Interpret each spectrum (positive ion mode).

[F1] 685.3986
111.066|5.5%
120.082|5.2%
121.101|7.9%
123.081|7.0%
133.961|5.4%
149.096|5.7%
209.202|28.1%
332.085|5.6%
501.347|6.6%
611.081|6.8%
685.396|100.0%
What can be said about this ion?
Fragments with one fitting formula: 149.096 C10H13O+, 123.081 C8H11O+, 121.101 C9H13+. It comes off at 5.7 min.

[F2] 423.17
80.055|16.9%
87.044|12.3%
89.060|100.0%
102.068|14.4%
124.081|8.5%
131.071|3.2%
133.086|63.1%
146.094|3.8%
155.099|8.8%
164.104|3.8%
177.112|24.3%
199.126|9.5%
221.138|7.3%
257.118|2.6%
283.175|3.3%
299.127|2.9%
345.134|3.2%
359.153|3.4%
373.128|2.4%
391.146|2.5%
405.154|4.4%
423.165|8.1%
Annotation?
Fragments with one fitting formula: 133.086 C6H13O3+, 89.060 C4H9O2+, 87.044 C4H7O2+. Often a marker: 133.086 (polyethylene glycol unit), 89.060 (polyethylene glycol unit); isomers are possible. It comes off at 5.2 min.

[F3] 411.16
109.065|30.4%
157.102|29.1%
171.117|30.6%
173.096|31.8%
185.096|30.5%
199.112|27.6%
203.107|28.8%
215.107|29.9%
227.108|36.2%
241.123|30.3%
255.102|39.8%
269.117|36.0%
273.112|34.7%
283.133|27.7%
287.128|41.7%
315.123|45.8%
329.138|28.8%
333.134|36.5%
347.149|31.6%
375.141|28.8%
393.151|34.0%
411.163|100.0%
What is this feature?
Likely calcium adduct ion: CaC15H33NO7S+. It comes off at 5.8 min.

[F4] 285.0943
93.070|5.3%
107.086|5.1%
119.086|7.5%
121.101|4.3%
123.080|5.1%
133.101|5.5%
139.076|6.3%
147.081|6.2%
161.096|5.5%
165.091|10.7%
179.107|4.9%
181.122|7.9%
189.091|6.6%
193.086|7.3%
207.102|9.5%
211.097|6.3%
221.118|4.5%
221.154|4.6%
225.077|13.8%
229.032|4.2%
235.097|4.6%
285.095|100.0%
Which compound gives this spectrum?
Fragments with one fitting formula: 139.076 C8H11O2+, 133.101 C10H13+, 119.086 C9H11+. It comes off at 5.7 min.

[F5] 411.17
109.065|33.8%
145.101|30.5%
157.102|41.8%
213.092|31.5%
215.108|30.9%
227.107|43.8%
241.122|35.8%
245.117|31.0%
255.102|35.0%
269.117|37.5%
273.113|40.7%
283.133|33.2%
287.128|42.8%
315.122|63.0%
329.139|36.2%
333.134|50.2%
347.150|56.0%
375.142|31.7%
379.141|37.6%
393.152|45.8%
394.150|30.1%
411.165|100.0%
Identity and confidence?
Likely calcium adduct ion: CaC16H34NO6Cl+. It comes off at 5.5 min.

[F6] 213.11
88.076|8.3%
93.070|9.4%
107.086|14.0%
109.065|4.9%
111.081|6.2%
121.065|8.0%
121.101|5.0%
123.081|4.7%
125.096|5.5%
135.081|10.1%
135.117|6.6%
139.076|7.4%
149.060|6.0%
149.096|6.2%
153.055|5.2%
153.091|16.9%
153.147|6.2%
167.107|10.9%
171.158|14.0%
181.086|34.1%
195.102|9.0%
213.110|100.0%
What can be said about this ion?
Fragments with one fitting formula: 153.055 C8H9O3+, 139.076 C8H11O2+, 88.076 C4H10NO+. It comes off at 5.5 min.

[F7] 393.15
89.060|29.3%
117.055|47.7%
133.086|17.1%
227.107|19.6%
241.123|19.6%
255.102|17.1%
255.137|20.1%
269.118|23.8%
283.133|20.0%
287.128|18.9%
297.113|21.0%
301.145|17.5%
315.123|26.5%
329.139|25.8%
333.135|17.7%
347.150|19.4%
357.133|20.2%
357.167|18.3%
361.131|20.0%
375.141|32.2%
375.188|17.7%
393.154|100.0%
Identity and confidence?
Likely calcium adduct ion: CaC15H31NO6S+. It comes off at 5.6 min.

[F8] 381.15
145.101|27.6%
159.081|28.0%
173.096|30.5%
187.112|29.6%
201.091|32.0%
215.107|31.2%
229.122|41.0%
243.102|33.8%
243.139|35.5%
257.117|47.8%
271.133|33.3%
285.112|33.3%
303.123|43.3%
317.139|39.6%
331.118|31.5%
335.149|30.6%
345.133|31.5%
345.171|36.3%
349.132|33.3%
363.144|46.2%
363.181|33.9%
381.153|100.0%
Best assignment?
Likely calcium adduct ion: CaC14H31NO6S+. It comes off at 5.9 min.

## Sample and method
Source given for the study: environmental samples
MS platform: Q Exactive
Preparation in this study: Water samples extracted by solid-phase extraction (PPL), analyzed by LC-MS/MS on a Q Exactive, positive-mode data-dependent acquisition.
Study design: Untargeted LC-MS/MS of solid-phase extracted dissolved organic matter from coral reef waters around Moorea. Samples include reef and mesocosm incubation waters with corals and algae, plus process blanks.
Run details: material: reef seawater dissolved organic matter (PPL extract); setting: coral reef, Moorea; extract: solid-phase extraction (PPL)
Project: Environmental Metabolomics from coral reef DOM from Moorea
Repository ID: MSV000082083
